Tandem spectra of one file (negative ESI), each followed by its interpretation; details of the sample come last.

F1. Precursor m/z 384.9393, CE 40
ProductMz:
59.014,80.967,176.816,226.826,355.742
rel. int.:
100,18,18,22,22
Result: Reads as inorganic or metal-containing ion. (p = 0.65) The spectrum may be mixed. It comes off at 12.5 min.

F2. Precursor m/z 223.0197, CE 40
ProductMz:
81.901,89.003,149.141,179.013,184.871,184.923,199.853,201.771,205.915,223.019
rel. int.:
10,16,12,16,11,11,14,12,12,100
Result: Reads as inorganic or metal-containing ion. (p = 0.65) The spectrum may be mixed. It comes off at 12.7 min.

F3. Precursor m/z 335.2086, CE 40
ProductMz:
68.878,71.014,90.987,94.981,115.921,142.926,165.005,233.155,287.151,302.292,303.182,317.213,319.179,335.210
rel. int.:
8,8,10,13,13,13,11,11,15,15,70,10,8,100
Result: Tentative composition C16H31O7-. This ion alone may not settle the call. (p = 0.67) The spectrum may be mixed. It comes off at 12.8 min.
Assigned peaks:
  71.014 C3H3O2-
  165.005 C4H5O7-
  233.155 C15H21O2-
  287.151 C14H23O6- (loss of C2H8O)
  303.182 C15H27O6- (loss of CH4O)
  335.210 C16H31O7- precursor

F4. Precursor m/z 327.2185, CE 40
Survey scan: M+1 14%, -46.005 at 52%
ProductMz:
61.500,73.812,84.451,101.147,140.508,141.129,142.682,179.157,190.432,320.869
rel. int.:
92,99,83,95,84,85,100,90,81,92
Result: Tentative composition C18H31O5-. Much of the strong signal is not assigned to this ion. It comes off at 13.1 min.

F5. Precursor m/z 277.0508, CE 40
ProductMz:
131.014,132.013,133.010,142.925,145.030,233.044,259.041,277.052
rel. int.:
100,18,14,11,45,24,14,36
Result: Mass differences fit H2O to 259.041. Candidate ion formulas, none certain: C9H13N2O6S- (score 0.85, explains 67%). If right, neutral C9H14N2O6S, [M-H]-. Assuming C9H13N2O6S-: fragments: 259.041 C9H11N2O5S-, 145.030 C9H5O2-, 132.013 C4H6NO2S-. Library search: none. It comes off at 13.3 min.

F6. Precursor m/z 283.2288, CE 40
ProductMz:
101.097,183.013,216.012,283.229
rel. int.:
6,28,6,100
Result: Tentative composition C17H31O3-. The spectrum may be mixed. It comes off at 13.4 min.

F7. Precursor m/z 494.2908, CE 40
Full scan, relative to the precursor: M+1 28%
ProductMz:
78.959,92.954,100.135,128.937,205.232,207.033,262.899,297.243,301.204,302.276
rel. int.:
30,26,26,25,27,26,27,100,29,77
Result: Candidate ion formulas, none certain: C23H45NO8P- (score 0.69, explains 57%). If right, neutral C23H46NO8P, [M-H]-. Assuming C23H45NO8P-: main product ions: 301.204 C16H29O5-, 297.243 C18H33O3-, 78.959 O3P-. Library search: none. It comes off at 13.5 min.

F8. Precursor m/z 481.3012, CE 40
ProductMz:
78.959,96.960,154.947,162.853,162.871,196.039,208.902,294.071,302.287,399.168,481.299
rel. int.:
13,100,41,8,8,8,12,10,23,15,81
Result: Ion C27H45O5S-, likely [M-H]- of C27H46O5S; structure open. The spectrum may be mixed. It comes off at 14.0 min.

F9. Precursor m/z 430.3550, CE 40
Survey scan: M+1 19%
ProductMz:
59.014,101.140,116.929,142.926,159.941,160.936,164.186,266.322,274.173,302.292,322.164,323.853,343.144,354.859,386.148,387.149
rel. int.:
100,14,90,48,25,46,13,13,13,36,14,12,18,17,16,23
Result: Tentative composition C24H48NO5-. Much of the strong signal is not assigned to this ion. It comes off at 14.1 min.

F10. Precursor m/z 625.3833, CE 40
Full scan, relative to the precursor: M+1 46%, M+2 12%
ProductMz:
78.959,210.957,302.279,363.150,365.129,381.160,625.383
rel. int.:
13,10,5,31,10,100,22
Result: Candidate ion formulas, none certain: C34H59O6P2- (score 0.23, explains 83%). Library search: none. It comes off at 14.2 min.

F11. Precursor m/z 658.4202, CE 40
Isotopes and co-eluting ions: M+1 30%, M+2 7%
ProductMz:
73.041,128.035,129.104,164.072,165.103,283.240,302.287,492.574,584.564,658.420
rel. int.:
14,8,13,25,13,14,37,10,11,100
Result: Formula: undetermined. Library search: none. It comes off at 14.3 min.

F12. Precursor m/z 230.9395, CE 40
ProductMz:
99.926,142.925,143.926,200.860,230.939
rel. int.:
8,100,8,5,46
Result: Reads as inorganic or metal-containing ion. (p = 0.80) The spectrum may be mixed. It comes off at 14.3 min.

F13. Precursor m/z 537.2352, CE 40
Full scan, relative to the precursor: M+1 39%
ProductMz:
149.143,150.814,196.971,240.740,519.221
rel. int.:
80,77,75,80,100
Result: Tentative composition C27H37O11-. Much of the strong signal is not assigned to this ion. It comes off at 14.5 min.

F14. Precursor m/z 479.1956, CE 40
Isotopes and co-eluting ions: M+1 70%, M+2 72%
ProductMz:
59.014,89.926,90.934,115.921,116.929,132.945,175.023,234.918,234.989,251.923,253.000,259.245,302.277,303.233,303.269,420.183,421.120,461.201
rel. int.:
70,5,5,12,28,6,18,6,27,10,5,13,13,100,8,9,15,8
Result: Formula: undetermined. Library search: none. It comes off at 14.6 min.

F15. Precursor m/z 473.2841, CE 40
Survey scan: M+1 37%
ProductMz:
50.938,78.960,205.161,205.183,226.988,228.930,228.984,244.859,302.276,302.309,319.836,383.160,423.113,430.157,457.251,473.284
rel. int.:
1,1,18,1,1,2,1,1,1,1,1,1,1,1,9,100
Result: Candidate ion formulas, none certain: C28H42O4P- (score 0.52, explains 44%). If right, neutral C28H43O4P, [M-H]-. Assuming C28H42O4P-: fragment formulas: 457.251 C27H38O4P-, 205.161 C14H21O-, 78.960 O3P-. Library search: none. It comes off at 14.7 min.

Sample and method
Organism: Mus musculus
MS platform: Thermo Q Exactive HF hybrid Orbitrap
Preparation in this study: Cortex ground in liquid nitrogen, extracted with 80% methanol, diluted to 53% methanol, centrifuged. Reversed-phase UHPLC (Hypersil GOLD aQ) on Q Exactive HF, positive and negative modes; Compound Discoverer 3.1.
Material: anterior cingulate cortex
Genotype: Shank3b knockout
This injection: treatment: KO
Project: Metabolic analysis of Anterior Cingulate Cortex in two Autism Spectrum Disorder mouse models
